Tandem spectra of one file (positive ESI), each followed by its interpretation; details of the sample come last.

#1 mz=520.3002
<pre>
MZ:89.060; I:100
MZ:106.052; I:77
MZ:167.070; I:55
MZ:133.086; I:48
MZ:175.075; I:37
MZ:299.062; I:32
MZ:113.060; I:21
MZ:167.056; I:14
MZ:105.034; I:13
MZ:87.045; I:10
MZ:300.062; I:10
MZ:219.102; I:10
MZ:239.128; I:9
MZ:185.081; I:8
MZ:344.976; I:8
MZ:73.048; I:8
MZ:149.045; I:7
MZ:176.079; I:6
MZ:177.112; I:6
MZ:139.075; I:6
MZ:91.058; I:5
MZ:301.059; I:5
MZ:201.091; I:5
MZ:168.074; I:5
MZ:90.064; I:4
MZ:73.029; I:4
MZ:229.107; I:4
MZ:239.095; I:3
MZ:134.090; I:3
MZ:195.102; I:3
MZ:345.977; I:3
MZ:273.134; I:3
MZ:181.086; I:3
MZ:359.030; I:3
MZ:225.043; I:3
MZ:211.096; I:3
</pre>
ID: Small ions: 113.060 C6H9O2+, 89.060 C4H9O2+, 87.045 C4H7O2+. No confident formula. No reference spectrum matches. tR 9.0 min.

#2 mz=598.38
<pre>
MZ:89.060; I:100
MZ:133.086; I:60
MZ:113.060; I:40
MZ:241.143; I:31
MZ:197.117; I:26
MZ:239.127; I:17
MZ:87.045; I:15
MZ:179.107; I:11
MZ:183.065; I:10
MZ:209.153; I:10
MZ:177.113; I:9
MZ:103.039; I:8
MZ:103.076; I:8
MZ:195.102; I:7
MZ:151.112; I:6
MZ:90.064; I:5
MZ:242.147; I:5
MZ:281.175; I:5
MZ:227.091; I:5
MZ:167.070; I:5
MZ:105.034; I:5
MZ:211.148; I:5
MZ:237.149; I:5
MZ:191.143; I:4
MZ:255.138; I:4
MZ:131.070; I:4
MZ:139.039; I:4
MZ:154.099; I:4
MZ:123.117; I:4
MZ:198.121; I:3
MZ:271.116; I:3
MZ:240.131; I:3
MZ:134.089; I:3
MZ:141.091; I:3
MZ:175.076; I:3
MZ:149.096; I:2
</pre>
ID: Small ions: 113.060 C6H9O2+, 103.076 C5H11O2+, 103.039 C4H7O3+, 89.060 C4H9O2+, 87.045 C4H7O2+. No confident formula. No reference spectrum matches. tR 8.9 min.

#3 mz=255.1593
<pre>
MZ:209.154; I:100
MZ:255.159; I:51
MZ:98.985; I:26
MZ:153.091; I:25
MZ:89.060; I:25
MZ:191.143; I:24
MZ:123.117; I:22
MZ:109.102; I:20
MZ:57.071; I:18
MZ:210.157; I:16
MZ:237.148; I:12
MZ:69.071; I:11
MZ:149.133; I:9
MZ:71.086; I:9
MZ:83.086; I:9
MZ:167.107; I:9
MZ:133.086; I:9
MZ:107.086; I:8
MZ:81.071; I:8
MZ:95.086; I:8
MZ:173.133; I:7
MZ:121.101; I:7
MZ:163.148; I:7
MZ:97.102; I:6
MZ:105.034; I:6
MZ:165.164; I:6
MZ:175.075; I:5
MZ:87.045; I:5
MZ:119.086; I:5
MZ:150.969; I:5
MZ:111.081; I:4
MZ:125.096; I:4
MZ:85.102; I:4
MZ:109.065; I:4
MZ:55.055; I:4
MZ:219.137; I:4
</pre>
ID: Small ions: 123.117 C9H15+, 121.101 C9H13+, 109.102 C8H13+, 107.086 C8H11+, 97.102 C7H13+, 95.086 C7H11+, 89.060 C4H9O2+, 83.086 C6H11+, 81.071 C6H9+, 71.086 C5H11+, 69.071 C5H9+, 57.071 C4H9+. No confident formula. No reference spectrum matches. tR 8.8 min.

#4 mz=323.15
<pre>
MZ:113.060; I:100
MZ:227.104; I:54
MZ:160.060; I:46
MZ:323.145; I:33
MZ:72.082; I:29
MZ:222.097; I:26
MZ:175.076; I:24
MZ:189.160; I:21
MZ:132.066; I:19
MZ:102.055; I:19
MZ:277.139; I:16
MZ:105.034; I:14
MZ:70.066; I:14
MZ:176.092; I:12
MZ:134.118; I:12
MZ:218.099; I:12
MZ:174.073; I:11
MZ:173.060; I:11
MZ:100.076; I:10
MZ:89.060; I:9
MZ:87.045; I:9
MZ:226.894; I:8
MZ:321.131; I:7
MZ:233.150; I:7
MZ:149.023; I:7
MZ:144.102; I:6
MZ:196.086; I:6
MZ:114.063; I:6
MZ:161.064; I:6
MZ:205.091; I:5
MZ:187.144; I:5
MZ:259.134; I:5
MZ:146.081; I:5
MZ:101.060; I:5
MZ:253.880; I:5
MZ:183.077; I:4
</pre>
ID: Small ions: 132.066 C5H10NO3+, 113.060 C6H9O2+, 102.055 C4H8NO2+, 100.076 C5H10NO+, 89.060 C4H9O2+, 87.045 C4H7O2+, 72.082 C4H10N+, 70.066 C4H8N+. No confident formula. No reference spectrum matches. tR 9.0 min.

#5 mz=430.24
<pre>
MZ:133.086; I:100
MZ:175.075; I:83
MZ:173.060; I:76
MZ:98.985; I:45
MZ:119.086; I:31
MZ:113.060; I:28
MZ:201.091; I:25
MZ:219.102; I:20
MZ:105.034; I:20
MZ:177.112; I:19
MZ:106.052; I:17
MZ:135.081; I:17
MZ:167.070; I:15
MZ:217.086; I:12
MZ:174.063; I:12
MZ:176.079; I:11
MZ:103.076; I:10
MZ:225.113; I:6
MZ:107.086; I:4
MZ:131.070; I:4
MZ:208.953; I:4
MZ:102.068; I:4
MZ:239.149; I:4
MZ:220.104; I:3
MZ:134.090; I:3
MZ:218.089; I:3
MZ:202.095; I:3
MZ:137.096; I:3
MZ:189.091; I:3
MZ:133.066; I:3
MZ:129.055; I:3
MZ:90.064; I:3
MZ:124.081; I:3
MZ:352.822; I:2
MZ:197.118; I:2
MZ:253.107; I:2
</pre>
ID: Small ions: 119.086 C9H11+, 113.060 C6H9O2+, 103.076 C5H11O2+. No confident formula. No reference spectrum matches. tR 8.8 min.

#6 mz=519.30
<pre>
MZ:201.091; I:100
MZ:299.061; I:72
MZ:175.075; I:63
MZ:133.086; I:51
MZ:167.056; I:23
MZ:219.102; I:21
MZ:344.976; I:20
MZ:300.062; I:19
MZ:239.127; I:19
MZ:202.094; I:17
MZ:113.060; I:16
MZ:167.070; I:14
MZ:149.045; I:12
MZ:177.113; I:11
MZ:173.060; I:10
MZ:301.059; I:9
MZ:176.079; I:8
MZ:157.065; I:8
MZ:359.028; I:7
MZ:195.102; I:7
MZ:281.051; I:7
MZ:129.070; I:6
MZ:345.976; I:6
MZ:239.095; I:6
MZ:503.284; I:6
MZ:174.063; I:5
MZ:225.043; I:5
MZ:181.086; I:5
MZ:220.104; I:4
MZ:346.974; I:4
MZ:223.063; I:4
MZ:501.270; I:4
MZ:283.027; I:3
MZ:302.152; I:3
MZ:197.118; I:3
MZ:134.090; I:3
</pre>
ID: Small ions: 129.070 C10H9+, 113.060 C6H9O2+. No confident formula. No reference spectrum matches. tR 8.8 min.

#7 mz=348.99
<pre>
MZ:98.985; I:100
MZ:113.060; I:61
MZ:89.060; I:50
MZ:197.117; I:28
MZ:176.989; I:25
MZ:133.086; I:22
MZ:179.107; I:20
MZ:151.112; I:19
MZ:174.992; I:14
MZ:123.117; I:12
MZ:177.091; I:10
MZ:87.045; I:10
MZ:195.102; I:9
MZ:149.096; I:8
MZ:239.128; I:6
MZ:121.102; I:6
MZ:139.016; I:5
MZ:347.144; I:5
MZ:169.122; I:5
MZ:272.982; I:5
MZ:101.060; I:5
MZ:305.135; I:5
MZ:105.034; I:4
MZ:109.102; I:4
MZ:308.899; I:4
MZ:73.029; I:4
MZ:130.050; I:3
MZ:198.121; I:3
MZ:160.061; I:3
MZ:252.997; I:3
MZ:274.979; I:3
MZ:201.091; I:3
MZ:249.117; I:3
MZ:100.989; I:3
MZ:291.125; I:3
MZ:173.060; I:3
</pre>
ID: Small ions: 123.117 C9H15+, 121.102 C9H13+, 113.060 C6H9O2+, 89.060 C4H9O2+, 87.045 C4H7O2+. No confident formula. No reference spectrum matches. tR 8.8 min.

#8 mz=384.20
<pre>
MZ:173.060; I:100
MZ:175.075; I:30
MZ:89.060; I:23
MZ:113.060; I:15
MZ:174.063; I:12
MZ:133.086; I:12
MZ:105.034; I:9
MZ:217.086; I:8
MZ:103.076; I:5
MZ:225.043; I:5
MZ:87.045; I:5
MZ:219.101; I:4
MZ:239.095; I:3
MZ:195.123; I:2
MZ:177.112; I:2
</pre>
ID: Small ions: 113.060 C6H9O2+, 103.076 C5H11O2+, 89.060 C4H9O2+. No confident formula. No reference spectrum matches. tR 8.9 min.

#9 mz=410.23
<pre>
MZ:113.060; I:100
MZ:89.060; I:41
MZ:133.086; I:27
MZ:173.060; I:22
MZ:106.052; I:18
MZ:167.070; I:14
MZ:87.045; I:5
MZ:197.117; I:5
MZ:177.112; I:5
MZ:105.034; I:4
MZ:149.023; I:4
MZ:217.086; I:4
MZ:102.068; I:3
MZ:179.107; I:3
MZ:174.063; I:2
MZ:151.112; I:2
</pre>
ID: Small ions: 113.060 C6H9O2+, 89.060 C4H9O2+, 87.045 C4H7O2+. No confident formula. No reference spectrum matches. tR 8.9 min.

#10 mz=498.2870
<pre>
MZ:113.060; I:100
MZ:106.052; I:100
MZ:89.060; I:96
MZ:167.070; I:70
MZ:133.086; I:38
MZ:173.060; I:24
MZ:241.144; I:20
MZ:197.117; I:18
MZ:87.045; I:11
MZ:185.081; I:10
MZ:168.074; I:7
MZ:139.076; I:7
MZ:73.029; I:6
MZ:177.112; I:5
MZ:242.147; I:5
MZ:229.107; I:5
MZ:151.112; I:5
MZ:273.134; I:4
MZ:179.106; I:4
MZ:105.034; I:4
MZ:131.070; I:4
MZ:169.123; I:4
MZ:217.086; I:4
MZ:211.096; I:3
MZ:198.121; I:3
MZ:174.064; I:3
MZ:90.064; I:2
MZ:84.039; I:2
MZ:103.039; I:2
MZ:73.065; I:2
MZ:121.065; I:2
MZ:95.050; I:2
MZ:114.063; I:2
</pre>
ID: Small ions: 113.060 C6H9O2+, 89.060 C4H9O2+, 87.045 C4H7O2+, 73.029 C3H5O2+. No confident formula. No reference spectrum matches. tR 8.9 min.

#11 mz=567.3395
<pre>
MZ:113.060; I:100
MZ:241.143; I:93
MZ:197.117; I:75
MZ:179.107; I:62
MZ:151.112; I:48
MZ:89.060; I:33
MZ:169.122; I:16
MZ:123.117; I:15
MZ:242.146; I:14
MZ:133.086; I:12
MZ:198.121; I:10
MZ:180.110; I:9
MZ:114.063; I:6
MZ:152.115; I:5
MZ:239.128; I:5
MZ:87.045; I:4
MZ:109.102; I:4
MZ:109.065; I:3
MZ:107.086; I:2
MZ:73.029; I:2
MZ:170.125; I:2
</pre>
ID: Small ions: 123.117 C9H15+, 113.060 C6H9O2+, 89.060 C4H9O2+. No confident formula. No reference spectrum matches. tR 9.0 min.

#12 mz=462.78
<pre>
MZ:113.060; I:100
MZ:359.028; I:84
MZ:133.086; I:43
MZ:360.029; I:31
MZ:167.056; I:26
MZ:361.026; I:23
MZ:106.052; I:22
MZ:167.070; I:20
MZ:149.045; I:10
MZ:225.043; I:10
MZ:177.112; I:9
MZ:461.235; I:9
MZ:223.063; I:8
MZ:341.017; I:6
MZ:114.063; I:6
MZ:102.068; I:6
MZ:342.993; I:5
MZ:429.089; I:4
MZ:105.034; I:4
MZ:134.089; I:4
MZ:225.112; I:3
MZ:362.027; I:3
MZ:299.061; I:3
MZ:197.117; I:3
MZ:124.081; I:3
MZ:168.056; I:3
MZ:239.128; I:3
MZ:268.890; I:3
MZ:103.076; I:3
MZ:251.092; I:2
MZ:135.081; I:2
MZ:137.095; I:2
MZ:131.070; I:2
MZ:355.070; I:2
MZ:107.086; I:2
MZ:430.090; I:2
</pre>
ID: Small ions: 149.045 C5H9O5+, 113.060 C6H9O2+. No confident formula. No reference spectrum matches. tR 9.0 min.

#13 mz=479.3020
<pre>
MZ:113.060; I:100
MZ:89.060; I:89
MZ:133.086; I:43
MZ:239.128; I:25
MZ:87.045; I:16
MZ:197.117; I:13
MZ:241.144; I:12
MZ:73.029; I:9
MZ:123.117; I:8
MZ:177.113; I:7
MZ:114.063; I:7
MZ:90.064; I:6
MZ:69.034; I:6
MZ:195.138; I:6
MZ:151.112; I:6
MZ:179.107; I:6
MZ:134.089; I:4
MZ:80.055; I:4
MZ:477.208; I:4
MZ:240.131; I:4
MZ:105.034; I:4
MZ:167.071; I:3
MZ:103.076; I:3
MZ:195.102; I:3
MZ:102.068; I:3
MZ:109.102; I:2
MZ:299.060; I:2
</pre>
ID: Small ions: 123.117 C9H15+, 113.060 C6H9O2+, 89.060 C4H9O2+, 87.045 C4H7O2+, 73.029 C3H5O2+, 69.034 C4H5O+. No confident formula. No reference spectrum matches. tR 9.0 min.

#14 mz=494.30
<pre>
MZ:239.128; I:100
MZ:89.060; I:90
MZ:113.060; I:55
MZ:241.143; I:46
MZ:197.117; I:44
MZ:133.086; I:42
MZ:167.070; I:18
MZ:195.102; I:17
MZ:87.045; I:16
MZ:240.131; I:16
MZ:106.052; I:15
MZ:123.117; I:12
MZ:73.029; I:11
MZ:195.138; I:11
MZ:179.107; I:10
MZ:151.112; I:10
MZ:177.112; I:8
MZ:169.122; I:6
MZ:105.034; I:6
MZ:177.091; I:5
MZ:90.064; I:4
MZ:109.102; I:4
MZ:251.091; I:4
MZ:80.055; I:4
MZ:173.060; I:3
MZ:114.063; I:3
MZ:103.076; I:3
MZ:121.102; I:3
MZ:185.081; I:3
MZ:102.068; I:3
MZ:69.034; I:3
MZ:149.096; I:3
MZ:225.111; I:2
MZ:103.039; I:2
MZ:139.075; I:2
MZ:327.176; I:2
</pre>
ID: Small ions: 123.117 C9H15+, 113.060 C6H9O2+, 89.060 C4H9O2+, 87.045 C4H7O2+, 73.029 C3H5O2+. No confident formula. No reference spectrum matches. tR 8.9 min.

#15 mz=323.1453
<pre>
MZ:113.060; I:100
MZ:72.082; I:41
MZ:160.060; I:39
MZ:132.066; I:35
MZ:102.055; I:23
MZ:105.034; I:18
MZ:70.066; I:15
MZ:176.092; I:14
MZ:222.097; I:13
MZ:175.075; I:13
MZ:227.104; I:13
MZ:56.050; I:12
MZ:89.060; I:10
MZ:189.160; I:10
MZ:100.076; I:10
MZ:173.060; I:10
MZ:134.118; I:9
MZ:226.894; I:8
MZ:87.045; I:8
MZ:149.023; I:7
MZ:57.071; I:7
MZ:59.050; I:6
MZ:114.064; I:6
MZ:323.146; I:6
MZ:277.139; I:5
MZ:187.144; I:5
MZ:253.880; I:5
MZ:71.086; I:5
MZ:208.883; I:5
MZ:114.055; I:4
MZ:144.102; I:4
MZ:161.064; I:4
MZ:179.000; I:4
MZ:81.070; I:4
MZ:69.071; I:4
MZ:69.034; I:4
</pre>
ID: Small ions: 132.066 C5H10NO3+, 113.060 C6H9O2+, 102.055 C4H8NO2+, 100.076 C5H10NO+, 89.060 C4H9O2+, 87.045 C4H7O2+, 72.082 C4H10N+, 70.066 C4H8N+, 59.050 C3H7O+, 57.071 C4H9+, 56.050 C3H6N+. No confident formula. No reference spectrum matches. tR 8.8 min.

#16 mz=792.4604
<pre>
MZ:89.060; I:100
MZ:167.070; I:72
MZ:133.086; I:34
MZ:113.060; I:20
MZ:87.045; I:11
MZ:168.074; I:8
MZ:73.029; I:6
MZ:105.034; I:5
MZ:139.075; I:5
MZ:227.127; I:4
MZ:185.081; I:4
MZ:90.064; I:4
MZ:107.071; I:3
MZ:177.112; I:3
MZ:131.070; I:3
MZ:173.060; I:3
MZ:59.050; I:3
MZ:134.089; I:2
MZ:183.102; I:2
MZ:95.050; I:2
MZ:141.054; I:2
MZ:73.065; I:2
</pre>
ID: Small ions: 113.060 C6H9O2+, 89.060 C4H9O2+, 87.045 C4H7O2+, 73.029 C3H5O2+. No confident formula. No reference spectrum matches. tR 8.8 min.

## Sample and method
Source: Theonella swinhoei
MS platform: Q Exactive
Preparation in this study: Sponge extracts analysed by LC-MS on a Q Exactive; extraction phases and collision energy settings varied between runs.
Dataset: Theonella swinhoei (white chemotype)
